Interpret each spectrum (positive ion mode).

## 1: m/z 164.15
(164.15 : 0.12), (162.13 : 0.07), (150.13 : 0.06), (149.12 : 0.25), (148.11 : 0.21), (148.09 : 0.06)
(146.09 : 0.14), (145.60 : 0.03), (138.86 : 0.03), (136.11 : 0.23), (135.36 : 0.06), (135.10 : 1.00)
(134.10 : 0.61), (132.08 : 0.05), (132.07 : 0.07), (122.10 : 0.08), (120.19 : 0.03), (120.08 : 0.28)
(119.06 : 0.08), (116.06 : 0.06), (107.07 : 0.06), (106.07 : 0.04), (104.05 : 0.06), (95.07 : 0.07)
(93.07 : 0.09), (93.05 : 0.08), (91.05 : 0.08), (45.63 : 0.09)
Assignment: Tentative composition C11H18N+. A better scan would help confirm this. (p = 0.75). Elutes at 11.7 min.

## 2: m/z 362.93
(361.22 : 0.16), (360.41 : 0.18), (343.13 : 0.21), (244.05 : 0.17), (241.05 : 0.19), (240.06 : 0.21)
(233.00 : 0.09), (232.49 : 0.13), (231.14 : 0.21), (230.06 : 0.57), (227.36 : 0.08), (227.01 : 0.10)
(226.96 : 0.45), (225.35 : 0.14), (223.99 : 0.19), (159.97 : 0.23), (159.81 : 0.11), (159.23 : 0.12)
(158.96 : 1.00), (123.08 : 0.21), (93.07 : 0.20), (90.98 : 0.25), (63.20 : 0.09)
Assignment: Likely inorganic or metal-containing ion. A better scan would help confirm this. (p = 0.66). Elutes at 11.7 min.

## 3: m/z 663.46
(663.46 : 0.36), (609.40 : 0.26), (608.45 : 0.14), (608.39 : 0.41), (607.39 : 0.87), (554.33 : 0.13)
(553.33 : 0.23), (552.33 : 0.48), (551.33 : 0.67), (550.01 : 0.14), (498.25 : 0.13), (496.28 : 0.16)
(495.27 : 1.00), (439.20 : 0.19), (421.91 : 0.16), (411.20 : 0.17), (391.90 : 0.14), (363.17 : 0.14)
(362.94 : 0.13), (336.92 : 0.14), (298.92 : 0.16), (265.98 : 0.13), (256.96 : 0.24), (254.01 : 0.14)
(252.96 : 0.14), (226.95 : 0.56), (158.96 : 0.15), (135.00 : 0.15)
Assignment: Ion formula C42H64O4P+; adduct and structure open. A better scan would help confirm this. Elutes at 11.9 min.

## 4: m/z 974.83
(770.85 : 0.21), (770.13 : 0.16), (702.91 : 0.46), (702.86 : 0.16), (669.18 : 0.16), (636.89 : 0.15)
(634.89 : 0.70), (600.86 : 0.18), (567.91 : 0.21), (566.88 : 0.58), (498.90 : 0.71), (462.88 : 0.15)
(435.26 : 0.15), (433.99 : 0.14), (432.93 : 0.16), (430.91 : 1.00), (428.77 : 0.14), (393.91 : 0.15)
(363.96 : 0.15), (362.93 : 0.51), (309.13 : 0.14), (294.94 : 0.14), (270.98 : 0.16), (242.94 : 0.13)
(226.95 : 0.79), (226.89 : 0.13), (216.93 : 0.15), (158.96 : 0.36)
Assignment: Tentative composition C63H108NO6+. A better scan would help confirm this. Elutes at 12.1 min.

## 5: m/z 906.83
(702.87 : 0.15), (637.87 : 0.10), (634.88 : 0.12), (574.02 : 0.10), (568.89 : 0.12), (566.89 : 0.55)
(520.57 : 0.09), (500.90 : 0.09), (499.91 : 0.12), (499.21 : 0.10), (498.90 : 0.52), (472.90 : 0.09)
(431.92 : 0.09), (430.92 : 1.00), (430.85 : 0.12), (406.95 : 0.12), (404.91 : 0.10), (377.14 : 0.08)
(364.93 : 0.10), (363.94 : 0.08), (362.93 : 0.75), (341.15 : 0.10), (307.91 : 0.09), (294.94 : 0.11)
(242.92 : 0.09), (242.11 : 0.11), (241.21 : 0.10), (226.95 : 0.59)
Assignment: Reads as salt cluster ion (C13H13O26Na14+). A better scan would help confirm this. (p = 0.86). Elutes at 12.1 min.

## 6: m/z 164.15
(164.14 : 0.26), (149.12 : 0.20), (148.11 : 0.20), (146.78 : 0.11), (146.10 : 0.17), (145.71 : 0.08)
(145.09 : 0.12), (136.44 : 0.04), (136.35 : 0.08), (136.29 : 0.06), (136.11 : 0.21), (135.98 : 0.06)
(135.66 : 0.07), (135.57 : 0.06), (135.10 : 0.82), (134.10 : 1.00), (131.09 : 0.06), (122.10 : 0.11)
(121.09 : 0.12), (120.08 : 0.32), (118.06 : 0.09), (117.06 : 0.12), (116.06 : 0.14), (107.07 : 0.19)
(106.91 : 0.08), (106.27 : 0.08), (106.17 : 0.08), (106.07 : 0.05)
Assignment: Tentative composition C11H18N+. A better scan would help confirm this. (p = 0.60). Elutes at 12.3 min.

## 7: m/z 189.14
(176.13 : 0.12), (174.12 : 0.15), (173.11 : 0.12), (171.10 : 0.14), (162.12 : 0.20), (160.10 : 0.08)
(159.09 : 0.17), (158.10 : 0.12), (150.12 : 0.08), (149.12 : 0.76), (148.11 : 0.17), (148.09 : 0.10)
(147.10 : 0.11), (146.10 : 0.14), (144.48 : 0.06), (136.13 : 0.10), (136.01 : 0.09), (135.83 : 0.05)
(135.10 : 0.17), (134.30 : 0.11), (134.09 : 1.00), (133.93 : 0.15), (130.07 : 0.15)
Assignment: Tentative composition C12H17N2+. A better scan would help confirm this. (p = 0.61). Elutes at 12.3 min.

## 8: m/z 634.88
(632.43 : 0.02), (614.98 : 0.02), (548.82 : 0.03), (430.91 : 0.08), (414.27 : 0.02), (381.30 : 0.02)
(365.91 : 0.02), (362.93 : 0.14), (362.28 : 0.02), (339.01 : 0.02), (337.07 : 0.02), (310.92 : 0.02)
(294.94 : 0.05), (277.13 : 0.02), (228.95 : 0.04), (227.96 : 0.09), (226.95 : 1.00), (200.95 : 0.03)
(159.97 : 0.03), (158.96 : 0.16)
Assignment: Likely inorganic or metal-containing ion. A better scan would help confirm this. (p = 0.63). Elutes at 12.6 min.

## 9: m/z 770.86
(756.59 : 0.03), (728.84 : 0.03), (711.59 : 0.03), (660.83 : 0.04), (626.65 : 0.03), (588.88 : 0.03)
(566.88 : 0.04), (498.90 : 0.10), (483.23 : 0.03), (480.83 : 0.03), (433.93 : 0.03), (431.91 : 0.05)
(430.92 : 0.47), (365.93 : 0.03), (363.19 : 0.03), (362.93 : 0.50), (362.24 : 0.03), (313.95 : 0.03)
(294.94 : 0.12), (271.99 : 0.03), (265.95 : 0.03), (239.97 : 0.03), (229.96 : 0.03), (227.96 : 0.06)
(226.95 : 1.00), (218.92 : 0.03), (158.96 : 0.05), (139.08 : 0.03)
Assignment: Reads as salt cluster ion (C11H7O18F6Na10+). A better scan would help confirm this. (p = 0.85). Elutes at 12.6 min.

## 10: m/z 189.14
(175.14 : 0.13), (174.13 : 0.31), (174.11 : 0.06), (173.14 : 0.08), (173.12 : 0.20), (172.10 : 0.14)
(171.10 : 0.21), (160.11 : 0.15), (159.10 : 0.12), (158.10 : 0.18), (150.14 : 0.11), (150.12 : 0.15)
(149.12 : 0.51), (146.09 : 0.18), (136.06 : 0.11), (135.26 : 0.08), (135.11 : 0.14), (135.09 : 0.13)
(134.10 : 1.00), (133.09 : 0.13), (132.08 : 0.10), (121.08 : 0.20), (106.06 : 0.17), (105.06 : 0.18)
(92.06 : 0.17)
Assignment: Tentative composition C12H17N2+. A better scan would help confirm this. (p = 0.82). Elutes at 12.8 min.

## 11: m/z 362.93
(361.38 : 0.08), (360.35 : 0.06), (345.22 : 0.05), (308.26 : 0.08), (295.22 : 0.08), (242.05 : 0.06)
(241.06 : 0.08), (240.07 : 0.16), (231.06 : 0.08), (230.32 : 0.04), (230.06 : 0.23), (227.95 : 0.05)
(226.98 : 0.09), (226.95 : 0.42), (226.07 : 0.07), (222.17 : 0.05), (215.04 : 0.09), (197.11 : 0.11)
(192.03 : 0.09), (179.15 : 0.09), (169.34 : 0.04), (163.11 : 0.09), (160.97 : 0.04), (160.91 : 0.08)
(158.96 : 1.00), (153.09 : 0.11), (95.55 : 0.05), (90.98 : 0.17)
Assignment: Likely inorganic or metal-containing ion. A better scan would help confirm this. (p = 0.69). Elutes at 12.8 min.

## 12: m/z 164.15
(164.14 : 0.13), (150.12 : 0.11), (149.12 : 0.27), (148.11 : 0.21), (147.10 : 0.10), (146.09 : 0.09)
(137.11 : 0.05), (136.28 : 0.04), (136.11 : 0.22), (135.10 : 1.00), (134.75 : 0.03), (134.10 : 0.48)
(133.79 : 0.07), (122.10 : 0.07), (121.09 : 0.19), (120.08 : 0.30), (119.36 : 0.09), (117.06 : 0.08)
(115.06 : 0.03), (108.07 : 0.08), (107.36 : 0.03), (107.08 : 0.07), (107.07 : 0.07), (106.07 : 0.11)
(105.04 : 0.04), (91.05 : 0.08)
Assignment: C11H18N+; most likely C11H17N as [M+H]+. No structure assigned. A better scan would help confirm this. (p = 0.72). Elutes at 12.8 min.

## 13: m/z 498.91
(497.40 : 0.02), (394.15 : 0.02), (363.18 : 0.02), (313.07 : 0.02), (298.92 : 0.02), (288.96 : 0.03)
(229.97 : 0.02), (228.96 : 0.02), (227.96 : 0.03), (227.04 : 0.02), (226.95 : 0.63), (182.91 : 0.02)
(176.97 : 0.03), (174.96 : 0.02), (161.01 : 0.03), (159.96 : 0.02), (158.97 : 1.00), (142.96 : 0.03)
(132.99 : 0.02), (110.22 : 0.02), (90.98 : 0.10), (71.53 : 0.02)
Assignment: Likely inorganic or metal-containing ion. A better scan would help confirm this. (p = 0.60). Elutes at 12.9 min.

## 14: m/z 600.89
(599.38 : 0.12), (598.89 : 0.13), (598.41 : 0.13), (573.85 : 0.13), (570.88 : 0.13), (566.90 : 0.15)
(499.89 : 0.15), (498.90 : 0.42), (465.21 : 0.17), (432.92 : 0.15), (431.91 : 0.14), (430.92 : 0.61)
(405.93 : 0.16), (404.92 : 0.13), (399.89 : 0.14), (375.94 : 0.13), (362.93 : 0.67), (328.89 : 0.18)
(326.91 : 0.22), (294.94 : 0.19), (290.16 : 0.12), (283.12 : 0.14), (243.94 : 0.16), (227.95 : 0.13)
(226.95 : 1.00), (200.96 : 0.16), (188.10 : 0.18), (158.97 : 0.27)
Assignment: Likely inorganic or metal-containing ion. A better scan would help confirm this. (p = 0.72). Elutes at 13.0 min.

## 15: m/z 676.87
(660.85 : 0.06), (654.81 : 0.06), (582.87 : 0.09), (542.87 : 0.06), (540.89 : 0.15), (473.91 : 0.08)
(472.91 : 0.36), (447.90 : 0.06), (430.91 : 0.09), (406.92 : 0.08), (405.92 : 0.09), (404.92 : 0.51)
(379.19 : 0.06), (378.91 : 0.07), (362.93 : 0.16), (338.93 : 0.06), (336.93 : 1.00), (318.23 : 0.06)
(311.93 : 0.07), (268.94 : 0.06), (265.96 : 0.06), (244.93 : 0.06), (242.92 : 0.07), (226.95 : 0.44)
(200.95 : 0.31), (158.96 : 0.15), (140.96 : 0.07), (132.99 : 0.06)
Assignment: Likely inorganic or metal-containing ion. A better scan would help confirm this. (p = 0.73). Elutes at 13.1 min.

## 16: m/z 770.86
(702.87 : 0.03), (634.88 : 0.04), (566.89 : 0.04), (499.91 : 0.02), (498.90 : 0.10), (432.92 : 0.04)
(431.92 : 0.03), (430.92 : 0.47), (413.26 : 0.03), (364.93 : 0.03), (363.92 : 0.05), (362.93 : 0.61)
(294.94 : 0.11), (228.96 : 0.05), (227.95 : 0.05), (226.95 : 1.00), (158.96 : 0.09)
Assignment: Reads as salt cluster ion (C11H7O18F6Na10+). A better scan would help confirm this. (p = 0.85). Elutes at 13.1 min.

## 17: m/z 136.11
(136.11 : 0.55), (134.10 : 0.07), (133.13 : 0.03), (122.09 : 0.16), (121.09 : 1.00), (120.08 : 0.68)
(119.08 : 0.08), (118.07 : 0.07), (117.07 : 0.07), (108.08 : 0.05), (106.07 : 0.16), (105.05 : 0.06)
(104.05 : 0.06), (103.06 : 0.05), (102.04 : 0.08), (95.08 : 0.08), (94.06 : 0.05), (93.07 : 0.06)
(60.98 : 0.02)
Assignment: Tentative composition C9H14N+. A better scan would help confirm this. (p = 0.67). Elutes at 13.1 min.

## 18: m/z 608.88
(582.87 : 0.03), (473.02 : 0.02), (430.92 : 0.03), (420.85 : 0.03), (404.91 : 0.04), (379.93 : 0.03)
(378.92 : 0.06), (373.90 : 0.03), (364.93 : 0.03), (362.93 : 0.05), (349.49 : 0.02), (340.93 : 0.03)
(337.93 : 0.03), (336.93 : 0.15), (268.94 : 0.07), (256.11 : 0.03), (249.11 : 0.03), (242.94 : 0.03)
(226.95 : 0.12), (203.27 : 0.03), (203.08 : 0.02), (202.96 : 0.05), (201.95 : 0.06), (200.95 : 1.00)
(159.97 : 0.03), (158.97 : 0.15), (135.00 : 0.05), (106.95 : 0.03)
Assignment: Likely inorganic or metal-containing ion. A better scan would help confirm this. (p = 0.78). Elutes at 13.2 min.

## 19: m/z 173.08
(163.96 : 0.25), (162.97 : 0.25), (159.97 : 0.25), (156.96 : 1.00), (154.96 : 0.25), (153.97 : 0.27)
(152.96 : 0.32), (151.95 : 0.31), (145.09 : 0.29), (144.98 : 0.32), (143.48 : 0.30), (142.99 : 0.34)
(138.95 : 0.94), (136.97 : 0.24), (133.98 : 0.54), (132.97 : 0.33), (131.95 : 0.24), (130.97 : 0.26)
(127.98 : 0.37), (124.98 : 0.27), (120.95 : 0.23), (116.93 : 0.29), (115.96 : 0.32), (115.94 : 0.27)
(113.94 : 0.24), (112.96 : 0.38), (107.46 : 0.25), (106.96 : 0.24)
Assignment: Tentative composition C9H9N4+. The call may need more than this one scan. Elutes at 13.9 min.

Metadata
Species: Acropora yongei
Instrument: maXis
Study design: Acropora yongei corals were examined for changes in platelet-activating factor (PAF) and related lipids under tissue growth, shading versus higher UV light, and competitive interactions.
Material: coral tissue extract
Method: C18 UPLC, positive ESI, maXis Q-TOF
Extract: 70% methanol
Study: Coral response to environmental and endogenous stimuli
